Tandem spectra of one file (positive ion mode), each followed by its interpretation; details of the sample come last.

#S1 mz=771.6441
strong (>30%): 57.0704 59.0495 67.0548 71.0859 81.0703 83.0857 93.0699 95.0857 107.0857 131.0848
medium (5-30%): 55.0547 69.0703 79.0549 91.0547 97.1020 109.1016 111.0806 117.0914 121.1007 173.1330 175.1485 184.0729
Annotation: Ion formula probably C47H88NaO6+.
Peak assignments: 184.0729 C9H12O4+•; 175.1485 C13H19+; 173.1330 C13H17+; 131.0848 C10H11+; 121.1007 C9H13+; 117.0914 C6H13O2+; 111.0806 C7H11O+; 109.1016 C8H13+; 107.0857 C8H11+; 97.1020 C7H13+; 95.0857 C7H11+; 93.0699 C7H9+; 91.0547 C7H7+; 83.0857 C6H11+; 81.0703 C6H9+; 79.0549 C6H7+; 71.0859 C5H11+; 69.0703 C5H9+; 67.0548 C5H7+; 59.0495 C3H7O+; 57.0704 C4H9+; 55.0547 C4H7+

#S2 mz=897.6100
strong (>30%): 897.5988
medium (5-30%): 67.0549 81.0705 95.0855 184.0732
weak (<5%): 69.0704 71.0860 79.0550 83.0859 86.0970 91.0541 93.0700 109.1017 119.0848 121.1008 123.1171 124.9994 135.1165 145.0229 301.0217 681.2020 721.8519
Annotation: Small ions: 135.1165 C10H15+, 123.1171 C9H15+, 121.1008 C9H13+, 109.1017 C8H13+, 95.0855 C7H11+, 93.0700 C7H9+, 91.0541 C7H7+, 86.0970 C5H12N+, 83.0859 C6H11+, 81.0705 C6H9+, 79.0550 C6H7+, 71.0860 C5H11+, 69.0704 C5H9+, 67.0549 C5H7+. Commonly read as 91.0541 (benzyl or tropylium), though other structures fit. No formula scored well. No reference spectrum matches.

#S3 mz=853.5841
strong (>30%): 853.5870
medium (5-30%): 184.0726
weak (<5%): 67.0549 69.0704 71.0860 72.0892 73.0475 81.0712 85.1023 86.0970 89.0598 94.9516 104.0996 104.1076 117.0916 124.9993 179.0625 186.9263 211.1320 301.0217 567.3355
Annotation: Small ions: 117.0916 C6H13O2+, 104.1076 C5H14NO+, 89.0598 C4H9O2+, 86.0970 C5H12N+, 71.0860 C5H11+, 69.0704 C5H9+, 67.0549 C5H7+. No formula scored well. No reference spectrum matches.

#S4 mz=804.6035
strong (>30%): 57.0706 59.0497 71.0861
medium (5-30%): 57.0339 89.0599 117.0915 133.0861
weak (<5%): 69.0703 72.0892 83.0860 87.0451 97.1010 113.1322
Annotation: C40H86NO14+; most likely C40H82O14 as [M+NH4]+. No structure assigned. Likely class: Organooxygen compounds.
Structure candidates for C40H82O14 [M+NH4]+, most likely first: CCCCCCCCOCC(C)OCC(C)OCC(C)OCC(C)OCC(C)OCC(C)OCCOCCOCCOCCOCCOCCOCCO (in silico): 0.15; CCCCCCCCCCOCC(C)OCC(C)OCC(C)OCC(C)OCCOCCOCCOCCOCCOCCOCCOCCOCCO (in silico): 0.04; none of these: 0.81
Peak assignments: 133.0861 C6H13O3+; 117.0915 C6H13O2+; 97.1010 C7H13+; 89.0599 C4H9O2+; 71.0861 C5H11+; 69.0703 C5H9+; 59.0497 C3H7O+; 57.0706 C4H9+; 57.0339 C3H5O+

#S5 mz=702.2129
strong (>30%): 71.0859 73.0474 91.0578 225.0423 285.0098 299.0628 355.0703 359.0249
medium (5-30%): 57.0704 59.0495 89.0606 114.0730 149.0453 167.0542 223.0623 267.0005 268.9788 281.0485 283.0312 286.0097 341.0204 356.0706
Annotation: Small ions: 89.0606 C4H9O2+, 71.0859 C5H11+, 59.0495 C3H7O+, 57.0704 C4H9+. No formula scored well. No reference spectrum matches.

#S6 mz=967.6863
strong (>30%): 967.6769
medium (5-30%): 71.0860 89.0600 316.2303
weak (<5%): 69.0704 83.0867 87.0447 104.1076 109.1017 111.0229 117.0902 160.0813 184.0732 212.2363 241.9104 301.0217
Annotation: Small ions: 109.1017 C8H13+, 104.1076 C5H14NO+, 89.0600 C4H9O2+, 87.0447 C4H7O2+, 71.0860 C5H11+, 69.0704 C5H9+. Commonly read as 104.1076 (choline), 89.0600 (polyethylene glycol unit), though other structures fit. No formula scored well. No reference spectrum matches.

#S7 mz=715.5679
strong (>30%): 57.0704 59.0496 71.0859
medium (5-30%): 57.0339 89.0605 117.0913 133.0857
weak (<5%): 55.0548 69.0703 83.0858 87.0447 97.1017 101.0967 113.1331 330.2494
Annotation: Small ions: 117.0913 C6H13O2+, 89.0605 C4H9O2+, 71.0859 C5H11+, 59.0496 C3H7O+, 57.0704 C4H9+, 57.0339 C3H5O+. Commonly read as 89.0605 (polyethylene glycol unit), though other structures fit. Ranked ion formulas (unconfirmed): C41H79O9+ 0.26. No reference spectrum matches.

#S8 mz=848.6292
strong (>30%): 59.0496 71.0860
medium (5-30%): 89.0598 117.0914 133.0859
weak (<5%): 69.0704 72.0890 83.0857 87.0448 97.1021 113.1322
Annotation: Ion formula probably C42H90NO15+.
Structure candidates for C42H86O15 [M+NH4]+, most likely first: CCCCCCCCOCC(C)OCC(C)OCC(C)OCC(C)OCC(C)OCC(C)OCCOCCOCCOCCOCCOCCOCCOCCO (in silico): 0.22; none of these: 0.78
Peak assignments: 133.0859 C6H13O3+; 117.0914 C6H13O2+; 113.1322 C8H17+; 97.1021 C7H13+; 89.0598 C4H9O2+; 71.0860 C5H11+; 59.0496 C3H7O+

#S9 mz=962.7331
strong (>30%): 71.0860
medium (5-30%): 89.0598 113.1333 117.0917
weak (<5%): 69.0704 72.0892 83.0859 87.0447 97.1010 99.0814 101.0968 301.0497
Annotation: Small ions: 117.0917 C6H13O2+, 113.1333 C8H17+, 89.0598 C4H9O2+, 71.0860 C5H11+. No formula scored well. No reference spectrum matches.

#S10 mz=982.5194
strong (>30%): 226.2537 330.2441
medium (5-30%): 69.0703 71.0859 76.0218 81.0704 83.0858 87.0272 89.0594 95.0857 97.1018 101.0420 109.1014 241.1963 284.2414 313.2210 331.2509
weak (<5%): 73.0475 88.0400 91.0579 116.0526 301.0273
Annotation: Small ions: 109.1014 C8H13+, 97.1018 C7H13+, 95.0857 C7H11+, 89.0594 C4H9O2+, 83.0858 C6H11+, 81.0704 C6H9+, 71.0859 C5H11+, 69.0703 C5H9+. No formula scored well. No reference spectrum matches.

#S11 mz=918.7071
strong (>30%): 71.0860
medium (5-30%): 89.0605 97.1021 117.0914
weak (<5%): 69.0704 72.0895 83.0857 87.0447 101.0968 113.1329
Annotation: Small ions: 117.0914 C6H13O2+, 89.0605 C4H9O2+, 71.0860 C5H11+. No formula scored well. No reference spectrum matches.

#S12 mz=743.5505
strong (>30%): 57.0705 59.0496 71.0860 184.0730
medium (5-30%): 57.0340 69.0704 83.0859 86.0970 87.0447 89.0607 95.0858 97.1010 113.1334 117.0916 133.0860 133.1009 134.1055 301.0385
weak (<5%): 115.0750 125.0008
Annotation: Small ions: 133.1009 C10H13+, 133.0860 C6H13O3+, 117.0916 C6H13O2+, 113.1334 C8H17+, 97.1010 C7H13+, 95.0858 C7H11+, 87.0447 C4H7O2+, 86.0970 C5H12N+, 83.0859 C6H11+, 71.0860 C5H11+, 69.0704 C5H9+, 59.0496 C3H7O+, 57.0705 C4H9+, 57.0340 C3H5O+. No formula scored well. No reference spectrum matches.

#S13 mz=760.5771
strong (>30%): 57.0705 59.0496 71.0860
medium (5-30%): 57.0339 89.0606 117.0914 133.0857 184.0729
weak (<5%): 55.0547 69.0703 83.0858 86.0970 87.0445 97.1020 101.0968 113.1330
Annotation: C38H82NO13+; most likely C38H78O13 as [M+NH4]+. No structure assigned. Likely class: Organooxygen compounds.
Structure candidates for C38H78O13 [M+NH4]+, most likely first: CCCCCCCCOCC(C)OCC(C)OCC(C)OCC(C)OCC(C)OCC(C)OCCOCCOCCOCCOCCOCCO (in silico): 0.16; none of these: 0.84
Peak assignments: 133.0857 C6H13O3+; 117.0914 C6H13O2+; 113.1330 C8H17+; 97.1020 C7H13+; 89.0606 C4H9O2+; 71.0860 C5H11+; 59.0496 C3H7O+; 57.0705 C4H9+; 57.0339 C3H5O+

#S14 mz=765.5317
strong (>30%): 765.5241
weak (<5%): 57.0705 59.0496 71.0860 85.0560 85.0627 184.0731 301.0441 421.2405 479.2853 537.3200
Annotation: Small ions: 71.0860 C5H11+, 59.0496 C3H7O+, 57.0705 C4H9+. No formula scored well. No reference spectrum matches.

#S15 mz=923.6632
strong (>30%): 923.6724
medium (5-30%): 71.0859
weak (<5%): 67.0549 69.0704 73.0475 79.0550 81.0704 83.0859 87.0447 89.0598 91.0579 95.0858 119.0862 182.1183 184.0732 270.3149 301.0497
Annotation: Small ions: 119.0862 C9H11+, 95.0858 C7H11+, 89.0598 C4H9O2+, 87.0447 C4H7O2+, 83.0859 C6H11+, 81.0704 C6H9+, 79.0550 C6H7+, 71.0859 C5H11+, 69.0704 C5H9+, 67.0549 C5H7+. Commonly read as 89.0598 (polyethylene glycol unit), though other structures fit. No formula scored well. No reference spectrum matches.

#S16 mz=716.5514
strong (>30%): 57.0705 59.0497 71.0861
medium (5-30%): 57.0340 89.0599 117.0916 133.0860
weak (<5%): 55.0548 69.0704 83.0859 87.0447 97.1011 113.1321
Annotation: C36H78NO12+; most likely C36H74O12 as [M+NH4]+. No structure assigned.
Structure candidates for C36H74O12 [M+NH4]+, most likely first: CCCCCCCCOCC(C)OCC(C)OCC(C)OCC(C)OCC(C)OCC(C)OCCOCCOCCOCCOCCO (in silico): 0.15; none of these: 0.85
Peak assignments: 133.0860 C6H13O3+; 117.0916 C6H13O2+; 113.1321 C8H17+; 97.1011 C7H13+; 89.0599 C4H9O2+; 71.0861 C5H11+; 69.0704 C5H9+; 59.0497 C3H7O+; 57.0705 C4H9+; 57.0340 C3H5O+

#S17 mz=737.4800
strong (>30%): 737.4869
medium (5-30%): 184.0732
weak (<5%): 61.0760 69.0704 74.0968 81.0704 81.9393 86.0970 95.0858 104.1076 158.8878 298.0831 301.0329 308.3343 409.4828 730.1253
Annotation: Small ions: 104.1076 C5H14NO+, 95.0858 C7H11+, 86.0970 C5H12N+, 81.0704 C6H9+, 74.0968 C4H12N+, 69.0704 C5H9+, 61.0760 C2H9N2+. Commonly read as 104.1076 (choline), though other structures fit. No formula scored well. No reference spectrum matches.

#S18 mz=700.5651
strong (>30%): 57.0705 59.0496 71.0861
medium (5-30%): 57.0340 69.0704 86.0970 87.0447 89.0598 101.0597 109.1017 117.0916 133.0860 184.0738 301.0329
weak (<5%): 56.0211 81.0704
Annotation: Small ions: 133.0860 C6H13O3+, 117.0916 C6H13O2+, 109.1017 C8H13+, 101.0597 C5H9O2+, 89.0598 C4H9O2+, 87.0447 C4H7O2+, 86.0970 C5H12N+, 71.0861 C5H11+, 69.0704 C5H9+, 59.0496 C3H7O+, 57.0705 C4H9+, 57.0340 C3H5O+. Commonly read as 89.0598 (polyethylene glycol unit), though other structures fit. No formula scored well. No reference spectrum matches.

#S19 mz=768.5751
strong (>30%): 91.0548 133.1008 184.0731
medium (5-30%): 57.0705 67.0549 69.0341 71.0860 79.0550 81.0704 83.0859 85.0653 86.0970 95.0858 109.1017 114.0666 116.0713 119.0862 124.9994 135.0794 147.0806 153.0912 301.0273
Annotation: Small ions: 133.1008 C10H13+, 119.0862 C9H11+, 116.0713 C5H10NO2+, 109.1017 C8H13+, 95.0858 C7H11+, 91.0548 C7H7+, 86.0970 C5H12N+, 85.0653 C5H9O+, 83.0859 C6H11+, 81.0704 C6H9+, 79.0550 C6H7+, 71.0860 C5H11+, 69.0341 C4H5O+, 67.0549 C5H7+, 57.0705 C4H9+. Commonly read as 91.0548 (benzyl or tropylium), though other structures fit. No formula scored well. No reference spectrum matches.

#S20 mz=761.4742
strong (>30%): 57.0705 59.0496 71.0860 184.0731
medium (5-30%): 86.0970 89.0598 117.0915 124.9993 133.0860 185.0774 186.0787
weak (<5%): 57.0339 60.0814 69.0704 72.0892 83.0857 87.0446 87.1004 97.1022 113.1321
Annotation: Small ions: 133.0860 C6H13O3+, 117.0915 C6H13O2+, 89.0598 C4H9O2+, 86.0970 C5H12N+, 71.0860 C5H11+, 59.0496 C3H7O+, 57.0705 C4H9+. Commonly read as 89.0598 (polyethylene glycol unit), though other structures fit. No formula scored well. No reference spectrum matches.

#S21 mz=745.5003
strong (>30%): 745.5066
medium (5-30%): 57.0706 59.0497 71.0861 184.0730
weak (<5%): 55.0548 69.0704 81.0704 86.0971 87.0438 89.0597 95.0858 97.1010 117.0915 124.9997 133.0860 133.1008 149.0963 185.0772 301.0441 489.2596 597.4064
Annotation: Small ions: 149.0963 C10H13O+, 133.1008 C10H13+, 133.0860 C6H13O3+, 117.0915 C6H13O2+, 95.0858 C7H11+, 89.0597 C4H9O2+, 86.0971 C5H12N+, 71.0861 C5H11+, 69.0704 C5H9+, 59.0497 C3H7O+, 57.0706 C4H9+. Commonly read as 89.0597 (polyethylene glycol unit), though other structures fit. Ranked ion formulas (unconfirmed): C42H69N2O9+ 0.09. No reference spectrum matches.

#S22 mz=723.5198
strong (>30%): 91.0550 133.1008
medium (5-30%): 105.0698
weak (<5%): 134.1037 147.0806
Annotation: Small ions: 133.1008 C10H13+, 105.0698 C8H9+, 91.0550 C7H7+. Commonly read as 91.0550 (benzyl or tropylium), though other structures fit. Ranked ion formulas (unconfirmed): C45H71O7+ 0.43. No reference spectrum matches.

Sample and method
Source given for the study: Rattus norvegicus
Acquired on: Thermo Q Exactive HF-X Orbitrap
Run details: method: positive ion mode, reversed phase HSS T3; chromatography: Reversed phase; ACQUITY UPLC HSS T3 (100 x 2.1mm,1.8um); material: Rat H9C2 cell line
Project: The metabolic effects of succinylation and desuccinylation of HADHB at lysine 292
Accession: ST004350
